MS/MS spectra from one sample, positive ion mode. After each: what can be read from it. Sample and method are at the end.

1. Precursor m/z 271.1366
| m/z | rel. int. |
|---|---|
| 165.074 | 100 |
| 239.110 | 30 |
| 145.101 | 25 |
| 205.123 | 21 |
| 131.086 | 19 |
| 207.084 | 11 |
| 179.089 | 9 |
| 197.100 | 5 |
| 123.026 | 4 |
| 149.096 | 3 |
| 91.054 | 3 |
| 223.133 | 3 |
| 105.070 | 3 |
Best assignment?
Neutral losses: CH4O to 239.110. Ranked ion formulas (unconfirmed): C14H23O3S+ (98% of fragment height). If C14H23O3S+: fragment formulas: 239.110 C13H19O2S+, 207.084 C12H15OS+, 205.123 C13H17O2+, 197.100 C11H17OS+, 179.089 C11H15S+, 165.074 C10H13S+, 145.101 C11H13+, 131.086 C10H11+, 123.026 C7H7S+. Observed at 604 s.

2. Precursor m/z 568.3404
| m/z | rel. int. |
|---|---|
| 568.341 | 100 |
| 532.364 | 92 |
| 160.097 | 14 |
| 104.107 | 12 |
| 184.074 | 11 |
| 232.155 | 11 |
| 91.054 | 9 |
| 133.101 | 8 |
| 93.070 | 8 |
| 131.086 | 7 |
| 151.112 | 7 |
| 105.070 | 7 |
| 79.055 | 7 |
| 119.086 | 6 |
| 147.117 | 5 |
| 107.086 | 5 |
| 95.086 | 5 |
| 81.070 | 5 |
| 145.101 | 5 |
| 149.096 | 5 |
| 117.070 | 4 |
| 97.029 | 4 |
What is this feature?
Composition C30H51NO7P+; not identified further. A better scan would help confirm this. Observed at 607 s.

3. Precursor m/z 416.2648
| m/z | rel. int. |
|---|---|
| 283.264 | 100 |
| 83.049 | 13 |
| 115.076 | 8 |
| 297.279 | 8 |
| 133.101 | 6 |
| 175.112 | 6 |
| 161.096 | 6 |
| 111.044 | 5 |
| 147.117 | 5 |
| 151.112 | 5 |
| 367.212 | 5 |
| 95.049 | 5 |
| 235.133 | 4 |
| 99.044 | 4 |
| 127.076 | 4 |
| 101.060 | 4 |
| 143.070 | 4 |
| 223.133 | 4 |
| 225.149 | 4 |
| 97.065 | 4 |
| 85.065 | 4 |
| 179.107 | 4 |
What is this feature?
C21H38NO7+; most likely C21H34O7 as [M+NH4]+. No structure assigned. A better scan would help confirm this. Observed at 612 s.
Assigned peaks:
- 367.212 C20H31O6+ (CH7NO lost)
- 297.279 C19H37O2+
- 283.264 C18H35O2+
- 175.112 C12H15O+
- 161.096 C11H13O+
- 151.112 C10H15O+
- 147.117 C11H15+
- 143.070 C7H11O3+
- 133.101 C10H13+
- 127.076 C7H11O2+
- 115.076 C6H11O2+
- 111.044 C6H7O2+
- 101.060 C5H9O2+
- 99.044 C5H7O2+
- 95.049 C6H7O+
- 83.049 C5H7O+

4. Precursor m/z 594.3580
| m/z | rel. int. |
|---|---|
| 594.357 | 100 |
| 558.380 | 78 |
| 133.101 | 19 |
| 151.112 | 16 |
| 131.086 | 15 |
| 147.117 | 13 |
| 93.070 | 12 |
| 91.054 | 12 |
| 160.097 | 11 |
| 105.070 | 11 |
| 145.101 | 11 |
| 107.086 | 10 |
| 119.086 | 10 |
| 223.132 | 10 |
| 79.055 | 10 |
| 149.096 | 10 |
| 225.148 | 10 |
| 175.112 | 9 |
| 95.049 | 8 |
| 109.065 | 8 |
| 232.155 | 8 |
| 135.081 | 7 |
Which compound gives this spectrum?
Fragments with one fitting formula: 160.097 C7H14NO3+, 151.112 C10H15O+, 149.096 C10H13O+, 147.117 C11H15+, 145.101 C11H13+, 135.081 C9H11O+, 133.101 C10H13+, 131.086 C10H11+, 119.086 C9H11+, 109.065 C7H9O+, 107.086 C8H11+, 105.070 C8H9+, 95.049 C6H7O+, 93.070 C7H9+, 91.054 C7H7+, 79.055 C6H7+. Observed at 618 s.

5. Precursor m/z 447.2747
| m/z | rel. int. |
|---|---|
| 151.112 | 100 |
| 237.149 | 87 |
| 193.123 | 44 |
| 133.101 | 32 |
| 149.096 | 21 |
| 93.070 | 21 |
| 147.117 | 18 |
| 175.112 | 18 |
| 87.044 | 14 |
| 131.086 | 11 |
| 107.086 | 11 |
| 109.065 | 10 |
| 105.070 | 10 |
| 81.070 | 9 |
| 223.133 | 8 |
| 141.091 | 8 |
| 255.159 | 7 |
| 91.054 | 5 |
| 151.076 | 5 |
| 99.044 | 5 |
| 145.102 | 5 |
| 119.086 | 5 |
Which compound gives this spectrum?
[M+H]+ of C26H38O6; a weak lead is CCC=CCC1C(=O)CCC1CC(=O)OCCOC(=O)CC1CCC(=O)C1CC=CCC or something close to it. Observed at 619 s.
Assigned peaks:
- 255.159 C14H23O4+
- 237.149 C14H21O3+
- 223.133 C13H19O3+
- 193.123 C12H17O2+
- 175.112 C12H15O+
- 151.112 C10H15O+
- 151.076 C9H11O2+
- 149.096 C10H13O+
- 147.117 C11H15+
- 145.102 C11H13+
- 141.091 C8H13O2+
- 133.101 C10H13+
- 131.086 C10H11+
- 119.086 C9H11+
- 109.065 C7H9O+
- 107.086 C8H11+
- 105.070 C8H9+
- 99.044 C5H7O2+
- 93.070 C7H9+
- 91.054 C7H7+
- 87.044 C4H7O2+
- 81.070 C6H9+
Structure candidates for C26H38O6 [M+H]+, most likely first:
- CCC=CCC1C(=O)CCC1CC(=O)OCCOC(=O)CC1CCC(=O)C1CC=CCC 0.29
- something else 0.71

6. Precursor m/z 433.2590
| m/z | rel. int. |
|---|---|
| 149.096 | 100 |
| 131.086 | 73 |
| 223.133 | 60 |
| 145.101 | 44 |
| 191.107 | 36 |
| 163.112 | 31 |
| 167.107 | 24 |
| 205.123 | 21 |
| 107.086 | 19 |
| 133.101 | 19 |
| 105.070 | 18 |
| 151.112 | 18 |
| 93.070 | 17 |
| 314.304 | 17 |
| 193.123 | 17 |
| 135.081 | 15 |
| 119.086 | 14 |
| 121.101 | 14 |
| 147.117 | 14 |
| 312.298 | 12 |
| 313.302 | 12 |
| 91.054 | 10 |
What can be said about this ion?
C25H37O6+; most likely C25H36O6 as [M+H]+. No structure assigned. Observed at 621 s.
Assigned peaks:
- 223.133 C13H19O3+
- 205.123 C13H17O2+
- 193.123 C12H17O2+
- 191.107 C12H15O2+
- 167.107 C10H15O2+
- 163.112 C11H15O+
- 151.112 C10H15O+
- 149.096 C10H13O+
- 147.117 C11H15+
- 145.101 C11H13+
- 135.081 C9H11O+
- 133.101 C10H13+
- 131.086 C10H11+
- 121.101 C9H13+
- 119.086 C9H11+
- 107.086 C8H11+
- 105.070 C8H9+
- 93.070 C7H9+
- 91.054 C7H7+

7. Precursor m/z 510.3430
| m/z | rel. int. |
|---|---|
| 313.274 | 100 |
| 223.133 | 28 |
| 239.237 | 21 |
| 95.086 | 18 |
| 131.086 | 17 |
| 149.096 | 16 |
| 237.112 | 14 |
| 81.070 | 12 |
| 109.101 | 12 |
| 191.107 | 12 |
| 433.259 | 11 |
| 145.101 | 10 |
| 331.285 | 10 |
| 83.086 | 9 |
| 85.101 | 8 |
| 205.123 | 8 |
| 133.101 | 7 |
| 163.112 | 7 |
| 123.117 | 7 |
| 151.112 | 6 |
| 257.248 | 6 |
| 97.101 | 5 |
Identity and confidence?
C28H48NO7+; most likely C28H44O7 as [M+NH4]+. No structure assigned. A better scan would help confirm this. Observed at 625 s.
Assigned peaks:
- 433.259 C25H37O6+ (C3H11NO lost)
- 331.285 C19H39O4+
- 313.274 C19H37O3+
- 257.248 C16H33O2+
- 239.237 C16H31O+
- 237.112 C13H17O4+
- 223.133 C13H19O3+
- 205.123 C13H17O2+
- 191.107 C12H15O2+
- 163.112 C11H15O+
- 151.112 C10H15O+
- 149.096 C10H13O+
- 145.101 C11H13+
- 133.101 C10H13+
- 131.086 C10H11+
- 123.117 C9H15+
- 109.101 C8H13+
- 97.101 C7H13+
- 95.086 C7H11+
- 85.101 C6H13+
- 83.086 C6H11+
- 81.070 C6H9+

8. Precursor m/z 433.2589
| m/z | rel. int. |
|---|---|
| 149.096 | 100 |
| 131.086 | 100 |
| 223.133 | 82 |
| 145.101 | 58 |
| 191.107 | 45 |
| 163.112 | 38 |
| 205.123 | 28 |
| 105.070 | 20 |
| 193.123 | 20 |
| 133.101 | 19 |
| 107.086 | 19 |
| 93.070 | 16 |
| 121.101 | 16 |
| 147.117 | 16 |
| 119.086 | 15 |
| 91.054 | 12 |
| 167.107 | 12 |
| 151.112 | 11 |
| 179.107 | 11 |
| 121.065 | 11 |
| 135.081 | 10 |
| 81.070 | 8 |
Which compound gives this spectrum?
C25H37O6+; most likely C25H36O6 as [M+H]+. No structure assigned. Observed at 628 s.
Assigned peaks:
- 223.133 C13H19O3+
- 205.123 C13H17O2+
- 193.123 C12H17O2+
- 191.107 C12H15O2+
- 179.107 C11H15O2+
- 167.107 C10H15O2+
- 163.112 C11H15O+
- 151.112 C10H15O+
- 149.096 C10H13O+
- 147.117 C11H15+
- 145.101 C11H13+
- 135.081 C9H11O+
- 133.101 C10H13+
- 131.086 C10H11+
- 121.101 C9H13+
- 121.065 C8H9O+
- 119.086 C9H11+
- 107.086 C8H11+
- 105.070 C8H9+
- 93.070 C7H9+
- 91.054 C7H7+
- 81.070 C6H9+

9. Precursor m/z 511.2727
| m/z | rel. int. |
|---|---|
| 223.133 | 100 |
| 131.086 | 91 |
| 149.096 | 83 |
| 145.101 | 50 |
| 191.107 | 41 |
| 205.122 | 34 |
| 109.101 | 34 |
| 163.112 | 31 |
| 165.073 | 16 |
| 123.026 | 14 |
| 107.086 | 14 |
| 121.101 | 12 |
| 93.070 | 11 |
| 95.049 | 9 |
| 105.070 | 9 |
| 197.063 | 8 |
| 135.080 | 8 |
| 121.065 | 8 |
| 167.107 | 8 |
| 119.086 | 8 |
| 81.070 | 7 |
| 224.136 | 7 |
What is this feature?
Ranked ion formulas (unconfirmed): C27H43O7S+ (100% of fragment height). Top candidate: [M+H]+ of C27H42O7S. If C27H43O7S+: main product ions: 223.133 C13H19O3+, 205.122 C13H17O2+, 197.063 C10H13O2S+, 191.107 C12H15O2+, 167.107 C10H15O2+, 165.073 C10H13S+, 163.112 C11H15O+, 149.096 C10H13O+, 145.101 C11H13+, 135.080 C9H11O+, 131.086 C10H11+, 123.026 C7H7S+, 121.101 C9H13+, 121.065 C8H9O+, 119.086 C9H11+, 109.101 C8H13+, 107.086 C8H11+, 105.070 C8H9+, 95.049 C6H7O+, 93.070 C7H9+, 81.070 C6H9+. Observed at 630 s.

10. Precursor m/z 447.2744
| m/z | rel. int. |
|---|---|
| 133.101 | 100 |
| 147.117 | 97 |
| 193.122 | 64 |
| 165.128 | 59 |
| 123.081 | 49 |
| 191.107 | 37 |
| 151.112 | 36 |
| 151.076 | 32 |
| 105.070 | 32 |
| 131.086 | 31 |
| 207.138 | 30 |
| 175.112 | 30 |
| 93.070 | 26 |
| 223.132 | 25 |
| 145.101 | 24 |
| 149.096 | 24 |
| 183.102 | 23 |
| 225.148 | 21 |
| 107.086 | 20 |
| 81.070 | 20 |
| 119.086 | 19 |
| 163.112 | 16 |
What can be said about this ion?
[M+H]+ of C26H38O6; a weak lead is CCC=CCC1C(=O)CCC1CC(=O)OCCOC(=O)CC1CCC(=O)C1CC=CCC or something close to it. Observed at 631 s.
Assigned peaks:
- 207.138 C13H19O2+
- 193.122 C12H17O2+
- 191.107 C12H15O2+
- 183.102 C10H15O3+
- 175.112 C12H15O+
- 165.128 C11H17O+
- 163.112 C11H15O+
- 151.112 C10H15O+
- 151.076 C9H11O2+
- 149.096 C10H13O+
- 147.117 C11H15+
- 145.101 C11H13+
- 133.101 C10H13+
- 131.086 C10H11+
- 123.081 C8H11O+
- 119.086 C9H11+
- 107.086 C8H11+
- 105.070 C8H9+
- 93.070 C7H9+
- 81.070 C6H9+

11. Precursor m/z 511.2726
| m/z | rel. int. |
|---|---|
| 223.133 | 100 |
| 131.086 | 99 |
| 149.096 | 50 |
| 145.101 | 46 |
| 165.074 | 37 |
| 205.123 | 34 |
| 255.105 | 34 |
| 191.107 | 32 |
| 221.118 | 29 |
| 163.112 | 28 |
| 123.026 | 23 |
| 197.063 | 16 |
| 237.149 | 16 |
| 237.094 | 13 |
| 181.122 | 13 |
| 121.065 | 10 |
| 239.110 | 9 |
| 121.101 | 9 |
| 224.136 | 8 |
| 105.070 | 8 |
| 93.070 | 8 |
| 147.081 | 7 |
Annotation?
Ranked ion formulas (unconfirmed): C27H43O7S+ (97% of fragment height). Top candidate: [M+H]+ of C27H42O7S. If C27H43O7S+: fragment formulas: 255.105 C13H19O3S+, 239.110 C13H19O2S+, 237.149 C14H21O3+, 237.094 C13H17O2S+, 223.133 C13H19O3+, 221.118 C13H17O3+, 205.123 C13H17O2+, 197.063 C10H13O2S+, 191.107 C12H15O2+, 181.122 C11H17O2+, 165.074 C10H13S+, 163.112 C11H15O+, 149.096 C10H13O+, 147.081 C10H11O+, 145.101 C11H13+, 131.086 C10H11+, 123.026 C7H7S+, 121.101 C9H13+, 121.065 C8H9O+, 105.070 C8H9+, 93.070 C7H9+. Observed at 640 s.

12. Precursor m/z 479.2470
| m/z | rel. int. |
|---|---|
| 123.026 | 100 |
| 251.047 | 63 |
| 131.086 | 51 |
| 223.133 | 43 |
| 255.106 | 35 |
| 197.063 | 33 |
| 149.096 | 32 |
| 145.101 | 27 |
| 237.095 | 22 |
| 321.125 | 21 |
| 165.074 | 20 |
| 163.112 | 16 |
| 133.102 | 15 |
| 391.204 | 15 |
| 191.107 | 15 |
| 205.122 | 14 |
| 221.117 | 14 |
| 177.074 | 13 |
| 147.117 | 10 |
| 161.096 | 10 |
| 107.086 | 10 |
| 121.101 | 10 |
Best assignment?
Fragments with one fitting formula: 163.112 C11H15O+, 161.096 C11H13O+, 149.096 C10H13O+, 147.117 C11H15+, 145.101 C11H13+, 133.102 C10H13+, 131.086 C10H11+, 121.101 C9H13+, 107.086 C8H11+. Observed at 645 s.

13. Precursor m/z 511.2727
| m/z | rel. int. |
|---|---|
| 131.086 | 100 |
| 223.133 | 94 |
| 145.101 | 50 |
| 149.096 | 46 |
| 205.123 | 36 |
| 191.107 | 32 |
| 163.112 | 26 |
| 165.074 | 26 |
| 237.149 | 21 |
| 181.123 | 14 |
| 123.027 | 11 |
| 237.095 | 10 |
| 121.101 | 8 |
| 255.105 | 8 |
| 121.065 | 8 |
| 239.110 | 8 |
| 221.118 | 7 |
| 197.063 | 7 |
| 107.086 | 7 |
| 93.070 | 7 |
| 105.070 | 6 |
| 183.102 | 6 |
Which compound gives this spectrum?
Ranked ion formulas (unconfirmed): C27H43O7S+ (100% of fragment height). Top candidate: [M+H]+ of C27H42O7S. If C27H43O7S+: fragment formulas: 255.105 C13H19O3S+, 239.110 C13H19O2S+, 237.149 C14H21O3+, 237.095 C13H17O2S+, 223.133 C13H19O3+, 221.118 C13H17O3+, 205.123 C13H17O2+, 197.063 C10H13O2S+, 191.107 C12H15O2+, 183.102 C10H15O3+, 181.123 C11H17O2+, 165.074 C10H13S+, 163.112 C11H15O+, 149.096 C10H13O+, 145.101 C11H13+, 131.086 C10H11+, 123.027 C7H7S+, 121.101 C9H13+, 121.065 C8H9O+, 107.086 C8H11+, 105.070 C8H9+, 93.070 C7H9+. Observed at 646 s.

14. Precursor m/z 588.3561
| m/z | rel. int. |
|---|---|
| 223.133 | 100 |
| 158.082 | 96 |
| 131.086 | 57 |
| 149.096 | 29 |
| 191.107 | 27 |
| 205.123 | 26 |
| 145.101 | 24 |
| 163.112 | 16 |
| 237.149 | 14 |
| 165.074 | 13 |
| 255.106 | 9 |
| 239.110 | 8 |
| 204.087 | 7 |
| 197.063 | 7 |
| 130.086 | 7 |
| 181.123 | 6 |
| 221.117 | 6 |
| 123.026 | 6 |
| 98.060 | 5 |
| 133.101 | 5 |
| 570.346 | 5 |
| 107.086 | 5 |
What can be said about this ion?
Fragments with one fitting formula: 163.112 C11H15O+, 158.082 C7H12NO3+, 149.096 C10H13O+, 145.101 C11H13+, 133.101 C10H13+, 131.086 C10H11+, 130.086 C6H12NO2+, 98.060 C5H8NO+. Ranked ion formulas (unconfirmed): C30H54NO8S+ (100% of fragment height). Observed at 648 s.

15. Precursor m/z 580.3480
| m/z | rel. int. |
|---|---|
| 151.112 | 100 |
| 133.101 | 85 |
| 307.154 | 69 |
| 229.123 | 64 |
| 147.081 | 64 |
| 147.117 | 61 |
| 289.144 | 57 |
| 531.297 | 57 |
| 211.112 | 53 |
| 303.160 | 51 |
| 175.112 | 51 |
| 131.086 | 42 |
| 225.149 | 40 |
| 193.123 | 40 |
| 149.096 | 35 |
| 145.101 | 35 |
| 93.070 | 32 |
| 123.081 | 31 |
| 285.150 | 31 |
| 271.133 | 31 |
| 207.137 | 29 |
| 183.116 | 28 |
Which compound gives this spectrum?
Tentative composition C31H50NO9+. Observed at 650 s.
Assigned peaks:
- 531.297 C30H43O8+ (CH7NO lost)
- 307.154 C17H23O5+
- 303.160 C18H23O4+
- 289.144 C17H21O4+
- 271.133 C17H19O3+
- 229.123 C15H17O2+
- 225.149 C13H21O3+
- 211.112 C15H15O+
- 207.137 C13H19O2+
- 193.123 C12H17O2+
- 183.116 C14H15+
- 175.112 C12H15O+
- 151.112 C10H15O+
- 149.096 C10H13O+
- 147.117 C11H15+
- 147.081 C10H11O+
- 145.101 C11H13+
- 133.101 C10H13+
- 131.086 C10H11+
- 123.081 C8H11O+
- 93.070 C7H9+

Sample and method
Source given for the study: Ocean Environmental Samples
Mass spectrometer: Q Exactive
Method: Q Exactive
Setting: ocean, CCE P2107 cruise
Dataset: 220420 CCEP2107JA EnvMetabOrbi
